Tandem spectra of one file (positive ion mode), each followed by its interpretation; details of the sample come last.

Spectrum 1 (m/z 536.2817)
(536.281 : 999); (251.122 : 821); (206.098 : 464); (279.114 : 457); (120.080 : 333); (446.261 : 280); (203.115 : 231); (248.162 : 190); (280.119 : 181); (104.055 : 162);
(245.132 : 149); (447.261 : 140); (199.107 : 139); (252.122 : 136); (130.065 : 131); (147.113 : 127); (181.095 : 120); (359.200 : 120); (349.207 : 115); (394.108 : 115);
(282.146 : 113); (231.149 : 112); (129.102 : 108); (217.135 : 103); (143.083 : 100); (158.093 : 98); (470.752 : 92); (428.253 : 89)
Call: Low-mass fragments fit 130.065 C9H8N+. Commonly read as 130.065 (indole methylene), though other structures fit. Observed at 4.7 min.

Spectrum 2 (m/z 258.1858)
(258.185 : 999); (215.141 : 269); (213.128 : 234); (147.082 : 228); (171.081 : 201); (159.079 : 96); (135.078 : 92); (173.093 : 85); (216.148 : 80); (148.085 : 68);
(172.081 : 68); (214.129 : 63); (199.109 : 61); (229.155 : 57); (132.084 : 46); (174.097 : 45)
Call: Losses from the precursor: C2H7N to 213.128. Candidate ion formulas, none certain: C17H24NO+ 0.83. The first would be C17H23NO as [M+H]+. Under C17H24NO+: peaks explained: 215.141 C15H19O+, 213.128 C15H17O+, 171.081 C12H11O+, 159.079 C11H11O+, 147.082 C10H11O+. Observed at 5.0 min.

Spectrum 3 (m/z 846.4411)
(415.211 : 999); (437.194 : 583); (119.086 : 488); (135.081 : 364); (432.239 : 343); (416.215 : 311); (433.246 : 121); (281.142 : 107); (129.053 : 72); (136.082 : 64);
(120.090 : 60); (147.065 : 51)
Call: Tentative composition C48H64NO12+. This ion alone may not settle the call. Estimated probability 0.71. Observed at 7.1 min.
Fragment ions: 119.086 C9H11+; 135.081 C9H11O+; 147.065 C6H11O4+; 415.211 C24H31O6+; 432.239 C24H34NO6+; 437.194 C26H29O6+

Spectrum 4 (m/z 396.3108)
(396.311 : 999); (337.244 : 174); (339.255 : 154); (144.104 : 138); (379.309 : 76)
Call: Tentative composition C23H42NO4+. Observed at 7.9 min.

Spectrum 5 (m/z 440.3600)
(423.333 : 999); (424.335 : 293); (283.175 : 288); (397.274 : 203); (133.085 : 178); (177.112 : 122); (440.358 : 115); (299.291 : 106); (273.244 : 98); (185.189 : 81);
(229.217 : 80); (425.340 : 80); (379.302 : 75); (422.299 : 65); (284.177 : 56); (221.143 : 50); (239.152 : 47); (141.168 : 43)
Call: Tentatively CCCCCCCCCCOCCOCCOCCOCCOCCOCCO or a related isomer (C22H46O7, [M+NH4]+). Likely class: Organooxygen compounds. Estimated probability 0.59. Observed at 8.0 min.
Fragment ions: 133.085 C6H13O3+; 177.112 C8H17O4+; 185.189 C12H25O+; 229.217 C14H29O2+; 283.175 C12H27O7+ (loss of C10H23N); 379.302 C20H43O6+ (loss of C2H7NO); 423.333 C22H47O7+ (loss of NH3); 440.358 C22H50NO7+ precursor
Possible structures for C22H46O7 [M+NH4]+ (probability): CCCCCCCCCCOCCOCCOCCOCCOCCOCCO 59%; CC(C)CCCCCCCOCCOCCOCCOCCOCCOCCO 5%; CCCCCC(CCC)COCCOCCOCCOCCOCCOCCO 3%; other 33%

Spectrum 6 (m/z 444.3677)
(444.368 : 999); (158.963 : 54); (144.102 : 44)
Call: Tentative composition C25H50NO5+. This ion alone may not settle the call. Observed at 8.3 min.

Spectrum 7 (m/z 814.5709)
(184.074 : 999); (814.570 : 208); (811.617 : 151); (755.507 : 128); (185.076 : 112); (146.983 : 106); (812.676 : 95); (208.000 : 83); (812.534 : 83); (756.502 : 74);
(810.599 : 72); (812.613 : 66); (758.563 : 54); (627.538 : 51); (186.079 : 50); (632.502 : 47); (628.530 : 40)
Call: Tentative composition C46H82NNaO7P+. This ion alone may not settle the call. Estimated probability 0.89. Observed at 11.3 min.
Fragment ions: 627.538 C41H71O4+ (loss of C5H11NNaO3P); 814.570 C46H82NNaO7P+ precursor

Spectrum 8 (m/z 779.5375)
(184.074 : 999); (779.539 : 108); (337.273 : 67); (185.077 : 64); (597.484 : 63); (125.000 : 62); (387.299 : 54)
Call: Probably PC 36:6, C44H76NO8P, as [M+H]+. The selected precursor is its M+1 isotope peak. Estimated probability 0.82. Observed at 12.2 min.

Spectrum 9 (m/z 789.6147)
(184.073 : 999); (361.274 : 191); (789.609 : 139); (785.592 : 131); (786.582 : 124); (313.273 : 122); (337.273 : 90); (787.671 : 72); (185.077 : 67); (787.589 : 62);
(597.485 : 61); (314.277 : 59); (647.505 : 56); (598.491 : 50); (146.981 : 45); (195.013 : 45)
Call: C43H86N2O8P+; most likely C43H82NO8P as [M+NH4]+. No structure assigned. Likely class: Glycerophospholipids. Estimated probability 0.76. Observed at 12.2 min.
Fragment ions: 313.273 C19H37O3+; 337.273 C21H37O3+; 647.505 C36H72O7P+ (loss of C7H14N2O); 789.609 C43H86N2O8P+ precursor

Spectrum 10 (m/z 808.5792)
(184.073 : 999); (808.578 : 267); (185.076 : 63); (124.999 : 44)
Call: Tentatively CCCCCCCCCCCCCCCC(=O)OCC(COP(=O)([O-])OCC[N+](C)(C)C)OC(=O)CCCCCCCC1OOC(CCCCCCCC)O1 or a related isomer (C42H82NO11P, [M+H]+). Likely class: Glycerophospholipids. Estimated probability 0.52. Observed at 16.9 min.

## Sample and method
Species: Homo sapiens
Acquired on: maXis
Material: lung tissue
Clinical group: cystic fibrosis
Extract: ethyl acetate:methanol:water 2:2:1
Data set: Cystic Fibrosis Human lung tissue
Keywords: cystic fibrosis, human tissue, lung
